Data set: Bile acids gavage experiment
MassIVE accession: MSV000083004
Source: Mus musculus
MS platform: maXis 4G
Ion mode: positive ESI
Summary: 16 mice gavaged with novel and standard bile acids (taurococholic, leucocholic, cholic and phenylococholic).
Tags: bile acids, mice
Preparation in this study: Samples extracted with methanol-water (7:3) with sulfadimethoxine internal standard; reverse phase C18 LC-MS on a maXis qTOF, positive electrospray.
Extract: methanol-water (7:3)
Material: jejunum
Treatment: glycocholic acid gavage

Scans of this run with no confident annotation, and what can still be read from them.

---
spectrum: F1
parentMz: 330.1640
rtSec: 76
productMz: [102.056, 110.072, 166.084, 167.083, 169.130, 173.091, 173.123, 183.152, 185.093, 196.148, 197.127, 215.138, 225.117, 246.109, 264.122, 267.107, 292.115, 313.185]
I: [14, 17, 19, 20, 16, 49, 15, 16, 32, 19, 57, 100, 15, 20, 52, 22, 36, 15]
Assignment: Ion formula probably C14H24N3O6+.

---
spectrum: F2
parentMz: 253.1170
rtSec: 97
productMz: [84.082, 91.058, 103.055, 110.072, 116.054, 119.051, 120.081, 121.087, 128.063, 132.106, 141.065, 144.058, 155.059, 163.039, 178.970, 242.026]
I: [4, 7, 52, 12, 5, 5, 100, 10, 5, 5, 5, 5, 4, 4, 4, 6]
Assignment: Main product ions: 120.081 C8H10N+, 103.055 C8H7+. Likely H-Phe-Ser-OH, NC(Cc1ccccc1)C(=O)NC(CO)C(=O)O or a close isomer (C12H16N2O4, [M+H]+). Class: Carboxylic acids and derivatives. Confidence 0.72.
Chance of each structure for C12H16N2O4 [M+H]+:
  H-Phe-Ser-OH, NC(Cc1ccccc1)C(=O)NC(CO)C(=O)O, p=0.72
  something else, p=0.28

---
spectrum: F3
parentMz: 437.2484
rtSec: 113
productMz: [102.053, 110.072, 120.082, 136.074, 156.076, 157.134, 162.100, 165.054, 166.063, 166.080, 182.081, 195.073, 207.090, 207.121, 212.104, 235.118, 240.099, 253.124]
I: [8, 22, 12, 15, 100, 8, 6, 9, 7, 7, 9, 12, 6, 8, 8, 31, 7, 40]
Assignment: Ion formula probably C20H33N6O5+. This scan alone may not settle the call. Confidence 0.74.

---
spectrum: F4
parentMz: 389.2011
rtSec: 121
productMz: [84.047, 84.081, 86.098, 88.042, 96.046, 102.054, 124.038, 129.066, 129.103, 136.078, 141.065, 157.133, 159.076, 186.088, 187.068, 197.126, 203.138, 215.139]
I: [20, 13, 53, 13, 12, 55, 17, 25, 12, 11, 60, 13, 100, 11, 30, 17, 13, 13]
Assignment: Ion formula probably C16H29N4O7+. Confidence 0.60.

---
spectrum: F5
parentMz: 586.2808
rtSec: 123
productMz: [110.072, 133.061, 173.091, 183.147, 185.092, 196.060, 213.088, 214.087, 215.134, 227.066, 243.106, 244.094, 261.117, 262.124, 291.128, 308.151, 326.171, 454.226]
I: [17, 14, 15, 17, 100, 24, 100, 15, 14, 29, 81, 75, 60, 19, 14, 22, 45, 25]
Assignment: Likely formula C24H39N7O10 ([M+H]+, ion C24H40N7O10+). Class: Polypeptides. This scan alone may not settle the call. Confidence 0.92.
Chance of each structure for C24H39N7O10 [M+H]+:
  CC(C)CC(NC(=O)C1CCCN1C(=O)C(N)CC(=O)O)C(=O)NC(CCC(N)=O)C(=O)NC(CC(N)=O)C(=O)O (in silico), p=0.10
  something else, p=0.90

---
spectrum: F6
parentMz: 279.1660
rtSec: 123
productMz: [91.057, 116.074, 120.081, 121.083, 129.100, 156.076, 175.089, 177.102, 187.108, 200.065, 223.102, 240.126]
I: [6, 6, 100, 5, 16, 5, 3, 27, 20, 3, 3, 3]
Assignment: Fragments with one fitting formula: 120.081 C8H10N+. Commonly read as 120.081 (phenylalanine immonium), though other structures fit. No formula scored well. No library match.

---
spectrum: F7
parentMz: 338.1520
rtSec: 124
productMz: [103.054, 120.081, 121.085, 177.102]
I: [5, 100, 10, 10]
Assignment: Fragments with one fitting formula: 120.081 C8H10N+, 103.054 C8H7+. Commonly read as 120.081 (phenylalanine immonium), though other structures fit. Ranked ion formulas (unconfirmed): C16H24N3O3S+, score 0.72. The first would be C16H23N3O3S as [M+H]+. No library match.

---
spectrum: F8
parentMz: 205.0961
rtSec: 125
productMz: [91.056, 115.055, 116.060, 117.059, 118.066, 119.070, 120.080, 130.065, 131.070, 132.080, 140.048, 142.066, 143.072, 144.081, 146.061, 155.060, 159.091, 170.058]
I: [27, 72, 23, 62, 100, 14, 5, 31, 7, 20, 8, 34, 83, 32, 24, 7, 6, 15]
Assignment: Neutral losses: C2H5NO2 to 130.065. Composition C11H13N2O2+; not identified further. Class: Indoles and derivatives. This scan alone may not settle the call. Confidence 0.90.

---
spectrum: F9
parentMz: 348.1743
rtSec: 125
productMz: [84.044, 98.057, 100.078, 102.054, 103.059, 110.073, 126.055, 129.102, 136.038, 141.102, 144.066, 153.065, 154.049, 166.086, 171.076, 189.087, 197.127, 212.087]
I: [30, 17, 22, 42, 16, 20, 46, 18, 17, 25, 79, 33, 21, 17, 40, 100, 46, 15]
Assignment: [M+H]+ of C14H25N3O7; a weak lead is Ser-Glu-Ile, CCC(C)C(NC(=O)C(CCC(=O)O)NC(=O)C(N)CO)C(=O)O or something close to it. Confidence 0.51.
Chance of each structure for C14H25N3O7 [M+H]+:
  Ser-Glu-Leu, CC(C)CC(NC(=O)C(CCC(=O)O)NC(=O)C(N)CO)C(=O)O, p=0.12
  Ser-Glu-Ile, CCC(C)C(NC(=O)C(CCC(=O)O)NC(=O)C(N)CO)C(=O)O, p=0.10
  something else, p=0.78

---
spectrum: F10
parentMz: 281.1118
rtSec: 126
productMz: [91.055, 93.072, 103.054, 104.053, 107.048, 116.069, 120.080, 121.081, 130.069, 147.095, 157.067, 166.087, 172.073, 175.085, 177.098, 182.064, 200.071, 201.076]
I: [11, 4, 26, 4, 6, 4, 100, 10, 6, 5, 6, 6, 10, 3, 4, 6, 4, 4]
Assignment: Fragment formulas: 166.087 C9H12NO2+, 120.080 C8H10N+, 103.054 C8H7+, 91.055 C7H7+. [M+H]+ of C13H16N2O5; a weak lead is H-phe-asp-oh, NC(Cc1ccccc1)C(=O)NC(CC(=O)O)C(=O)O or something close to it. Class: Carboxylic acids and derivatives. Confidence 0.50.
Chance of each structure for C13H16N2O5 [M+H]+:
  H-phe-asp-oh, NC(Cc1ccccc1)C(=O)NC(CC(=O)O)C(=O)O, p=0.40
  Asp-Phe, NC(CC(=O)O)C(=O)NC(Cc1ccccc1)C(=O)O, p=0.14
  something else, p=0.46

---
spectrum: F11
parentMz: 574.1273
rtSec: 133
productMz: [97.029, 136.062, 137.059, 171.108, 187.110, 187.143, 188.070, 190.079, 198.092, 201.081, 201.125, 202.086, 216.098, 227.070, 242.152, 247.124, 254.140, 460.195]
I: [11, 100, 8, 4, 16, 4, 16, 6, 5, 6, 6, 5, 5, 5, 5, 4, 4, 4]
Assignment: Likely formula C19H24N7O12P ([M+H]+, ion C19H25N7O12P+). Confidence 0.77.
Chance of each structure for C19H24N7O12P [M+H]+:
  Nc1ncnc2c1ncn2C1OC(CO)C(OP(=O)(O)OCC2OC(n3ccc(=O)[nH]c3=O)C(O)C2O)C1O, p=0.23
  Nc1ncnc2c1ncn2C1OC(COP(=O)(O)OC2C(O)C(CO)OC2n2ccc(O)nc2=O)C(O)C1O, p=0.14
  Uridylyladenosine, Nc1ncnc2c1ncn2C1OC(COP(=O)(O)OC2C(CO)OC(n3ccc(=O)[nH]c3=O)C2O)C(O)C1O, p=0.12
  Nc1ncnc2c1ncn2C1OC(CC(OP(=O)(O)O)C2OC(n3ccc(=O)[nH]c3=O)C(O)C2O)C(O)C1O, p=0.05
  Nc1ncnc2c1ncn2C1OC(CC2(n3ccc(=O)[nH]c3=O)OC(COP(=O)(O)O)C(O)C2O)C(O)C1O, p=0.05
  something else, p=0.41

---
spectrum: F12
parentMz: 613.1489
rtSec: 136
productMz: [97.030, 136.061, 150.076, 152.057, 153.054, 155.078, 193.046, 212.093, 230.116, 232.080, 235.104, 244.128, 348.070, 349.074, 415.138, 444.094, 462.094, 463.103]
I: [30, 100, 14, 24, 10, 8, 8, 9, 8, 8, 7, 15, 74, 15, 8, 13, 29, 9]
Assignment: [M+H]+ of C20H25N10O11P; a weak lead is Nc1nc2c(ncn2C2OC(CO)C(O)C2OP(=O)(O)OCC2OC(n3cnc4c(N)ncnc43)C(O)C2O)c(=O)[nH]1 or something close to it. Class: Purine nucleotides. Confidence 0.50.
Chance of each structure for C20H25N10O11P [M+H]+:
  Nc1nc2c(ncn2C2OC(COP(=O)(O)OC3C(CO)OC(n4cnc5c(N)ncnc54)C3O)C(O)C2O)c(=O)[nH]1, p=0.19
  Nc1nc2c(ncn2C2OC(CO)C(OP(=O)(O)OCC3OC(n4cnc5c(N)ncnc54)C(O)C3O)C2O)c(=O)[nH]1, p=0.16
  Nc1nc2c(ncn2C2OC(CO)C(O)C2OP(=O)(O)OCC2OC(n3cnc4c(N)ncnc43)C(O)C2O)c(=O)[nH]1, p=0.14
  COC1OC(n2cnc3c(=O)[nH]c(N)nc32)C(O)C1OP(=O)(O)OCC1OC(n2cnc3c(N)ncnc32)C(O)C1O, p=0.04
  COC1OC(n2cnc3c(N)ncnc32)C(O)C1OP(=O)(O)OCC1OC(n2cnc3c(=O)[nH]c(N)nc32)C(O)C1O, p=0.04
  something else, p=0.43

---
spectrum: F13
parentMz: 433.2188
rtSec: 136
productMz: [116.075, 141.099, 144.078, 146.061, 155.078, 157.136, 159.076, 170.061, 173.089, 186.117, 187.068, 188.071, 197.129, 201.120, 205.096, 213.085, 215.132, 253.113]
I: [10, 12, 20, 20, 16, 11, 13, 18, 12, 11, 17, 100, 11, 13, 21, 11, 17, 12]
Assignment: Fragments with one fitting formula: 159.076 C6H11N2O3+. No formula scored well. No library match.

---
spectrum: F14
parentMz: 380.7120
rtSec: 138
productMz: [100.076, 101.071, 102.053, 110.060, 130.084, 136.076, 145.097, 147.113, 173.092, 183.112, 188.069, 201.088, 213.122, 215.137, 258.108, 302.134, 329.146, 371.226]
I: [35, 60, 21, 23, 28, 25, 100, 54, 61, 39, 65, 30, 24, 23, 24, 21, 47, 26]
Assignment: Fragments with one fitting formula: 147.113 C6H15N2O2+, 145.097 C6H13N2O2+, 110.060 C6H8NO+, 101.071 C4H9N2O+, 100.076 C5H10NO+. No formula scored well. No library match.

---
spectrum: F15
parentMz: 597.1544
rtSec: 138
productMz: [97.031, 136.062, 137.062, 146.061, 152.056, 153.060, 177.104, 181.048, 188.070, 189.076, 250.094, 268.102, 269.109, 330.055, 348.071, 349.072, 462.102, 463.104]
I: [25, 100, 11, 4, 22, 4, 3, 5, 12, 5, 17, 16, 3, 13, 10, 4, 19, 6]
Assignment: [M+H]+ of C20H25N10O10P; a weak lead is Nc1ncnc2c1ncn2C1OC(COP(=O)(O)OC2C(CO)OC(n3cnc4c(N)ncnc43)C2O)C(O)C1O or something close to it. Class: Purine nucleotides. Confidence 0.52.
Chance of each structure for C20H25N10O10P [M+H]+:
  Nc1ncnc2c1ncn2C1OC(COP(=O)(O)OC2C(CO)OC(n3cnc4c(N)ncnc43)C2O)C(O)C1O, p=0.32
  Nc1ncnc2c1ncn2C1OC(COP(=O)(O)OC2C(O)C(CO)OC2n2cnc3c(N)ncnc32)C(O)C1O, p=0.10
  Nc1ncnc2c1ncn2C1OC(COP(=O)(O)OCC2OC(n3cnc4c(N)ncnc43)C(O)C2O)C(O)C1O, p=0.04
  COC1OC(n2cnc3c(N)ncnc32)C(O)C1OP(=O)(O)OCC1OC(n2cnc3c(N)ncnc32)C(O)C1O, p=0.04
  something else, p=0.50

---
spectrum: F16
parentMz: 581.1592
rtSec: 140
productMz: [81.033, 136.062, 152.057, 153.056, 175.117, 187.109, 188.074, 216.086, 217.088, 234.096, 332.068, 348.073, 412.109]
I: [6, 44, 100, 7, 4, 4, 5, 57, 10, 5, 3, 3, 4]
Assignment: Peaks explained: 152.057 C5H6N5O+, 136.062 C5H6N5+, 81.033 C5H5O+. [M+H]+ of C20H25N10O9P; a weak lead is Nc1nc2c(ncn2C2CC(O)C(COP(=O)(O)OCC3OC(n4cnc5c(N)ncnc54)CC3O)O2)c(=O)[nH]1 or something close to it. Class: Purine nucleotides. Confidence 0.51.
Chance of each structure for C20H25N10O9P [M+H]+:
  Nc1nc2c(ncn2C2CC(O)C(COP(=O)(O)OC3CC(n4cnc5c(N)ncnc54)OC3CO)O2)c(=O)[nH]1, p=0.25
  Nc1nc2c(ncn2C2CC(O)C(COP(=O)(O)OCC3OC(n4cnc5c(N)ncnc54)CC3O)O2)c(=O)[nH]1, p=0.20
  Nc1nc2c(ncn2C2CC(OP(=O)(O)OCC3OC(n4cnc5c(N)ncnc54)CC3O)C(CO)O2)c(=O)[nH]1, p=0.06
  Nc1nc2c(ncn2C2OC(CO)CC2OP(=O)(O)OCC2OC(n3cnc4c(N)ncnc43)CC2O)c(=O)[nH]1, p=0.04
  something else, p=0.45

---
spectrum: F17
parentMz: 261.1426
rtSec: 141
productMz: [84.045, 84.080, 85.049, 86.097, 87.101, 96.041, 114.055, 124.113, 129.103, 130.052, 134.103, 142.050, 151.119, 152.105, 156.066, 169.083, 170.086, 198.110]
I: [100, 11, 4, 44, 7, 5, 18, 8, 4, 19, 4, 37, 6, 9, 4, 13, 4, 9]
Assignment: Likely formula C11H20N2O5 ([M+H]+, ion C11H21N2O5+). This scan alone may not settle the call. Confidence 0.72.

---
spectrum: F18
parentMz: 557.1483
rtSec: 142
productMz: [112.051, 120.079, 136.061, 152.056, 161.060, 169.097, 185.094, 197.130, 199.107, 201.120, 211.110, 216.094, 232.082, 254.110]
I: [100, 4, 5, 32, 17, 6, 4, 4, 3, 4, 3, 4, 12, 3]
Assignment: Peaks explained: 169.097 C8H13N2O2+, 161.060 C10H9O2+, 112.051 C4H6N3O+. Ion formula probably C19H26N8O10P+. Confidence 0.65.
Chance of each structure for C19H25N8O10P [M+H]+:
  N=c1ccn(C2CC(OP(=O)(O)OCC3OC(n4cnc5c(O)nc(=N)[nH]c54)CC3O)C(CO)O2)c(O)n1, p=0.23
  Nc1ccn(C2CC(O)C(COP(=O)(O)OC3CC(n4cnc5c(=O)[nH]c(N)nc54)OC3CO)O2)c(=O)n1, p=0.11
  Nc1ccn(C2CC(O)C(COP(=O)(O)OCC3OC(n4cnc5c(=O)[nH]c(N)nc54)CC3O)O2)c(=O)n1 (in silico), p=0.03
  something else, p=0.63

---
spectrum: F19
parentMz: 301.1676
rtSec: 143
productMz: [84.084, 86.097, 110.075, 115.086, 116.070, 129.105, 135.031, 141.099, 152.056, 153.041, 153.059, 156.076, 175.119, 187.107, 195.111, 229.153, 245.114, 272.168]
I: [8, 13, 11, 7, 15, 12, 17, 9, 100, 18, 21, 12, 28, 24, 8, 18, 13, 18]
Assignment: Fragments with one fitting formula: 116.070 C5H10NO2+, 115.086 C5H11N2O+, 86.097 C5H12N+. No formula scored well. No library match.

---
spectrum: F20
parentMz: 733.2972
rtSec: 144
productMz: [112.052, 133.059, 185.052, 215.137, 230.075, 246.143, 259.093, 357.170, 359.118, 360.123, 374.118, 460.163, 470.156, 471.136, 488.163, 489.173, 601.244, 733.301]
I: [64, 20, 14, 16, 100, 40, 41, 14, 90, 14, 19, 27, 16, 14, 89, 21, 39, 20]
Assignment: Ion formula probably C28H45N8O15+. Confidence 0.52.

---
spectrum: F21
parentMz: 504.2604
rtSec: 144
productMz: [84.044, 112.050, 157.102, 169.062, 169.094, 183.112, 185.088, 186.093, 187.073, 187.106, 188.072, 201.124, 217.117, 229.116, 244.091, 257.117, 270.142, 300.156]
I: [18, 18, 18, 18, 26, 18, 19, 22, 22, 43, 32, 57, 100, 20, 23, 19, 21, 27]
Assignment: Fragments with one fitting formula: 157.102 C12H13+, 112.050 C4H6N3O+, 84.044 C4H6NO+. Commonly read as 84.044 (glutamate or glutamine fragment), though other structures fit. No formula scored well. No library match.

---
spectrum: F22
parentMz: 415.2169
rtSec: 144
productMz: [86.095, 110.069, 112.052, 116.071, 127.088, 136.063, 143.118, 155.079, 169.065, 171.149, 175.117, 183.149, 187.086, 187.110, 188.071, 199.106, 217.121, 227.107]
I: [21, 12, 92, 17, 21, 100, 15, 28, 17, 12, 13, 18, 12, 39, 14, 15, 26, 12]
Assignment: Fragments with one fitting formula: 116.071 C5H10NO2+. No formula scored well. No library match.

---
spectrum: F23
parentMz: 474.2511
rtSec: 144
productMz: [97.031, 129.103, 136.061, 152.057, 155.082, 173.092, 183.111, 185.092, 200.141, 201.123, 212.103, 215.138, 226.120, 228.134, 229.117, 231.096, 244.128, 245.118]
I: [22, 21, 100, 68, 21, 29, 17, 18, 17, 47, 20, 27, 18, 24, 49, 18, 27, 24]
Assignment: Fragments with one fitting formula: 129.103 C6H13N2O+. No formula scored well. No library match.

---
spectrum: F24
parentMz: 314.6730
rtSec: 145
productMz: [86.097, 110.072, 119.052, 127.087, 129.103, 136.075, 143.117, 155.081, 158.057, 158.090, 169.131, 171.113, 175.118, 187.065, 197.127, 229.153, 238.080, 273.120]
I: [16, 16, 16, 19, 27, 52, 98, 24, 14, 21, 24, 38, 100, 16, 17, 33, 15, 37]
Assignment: Fragments with one fitting formula: 86.097 C5H12N+. Commonly read as 86.097 (leucine or isoleucine immonium), though other structures fit. No formula scored well. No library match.

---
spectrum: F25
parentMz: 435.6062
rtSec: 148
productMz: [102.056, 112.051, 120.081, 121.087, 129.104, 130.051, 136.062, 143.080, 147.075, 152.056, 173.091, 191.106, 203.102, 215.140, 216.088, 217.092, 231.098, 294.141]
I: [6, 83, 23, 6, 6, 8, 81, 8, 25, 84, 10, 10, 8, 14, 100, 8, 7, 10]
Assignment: Fragments with one fitting formula: 130.051 C5H8NO3+, 120.081 C8H10N+, 102.056 C4H8NO2+. Commonly read as 120.081 (phenylalanine immonium), though other structures fit. No formula scored well. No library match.
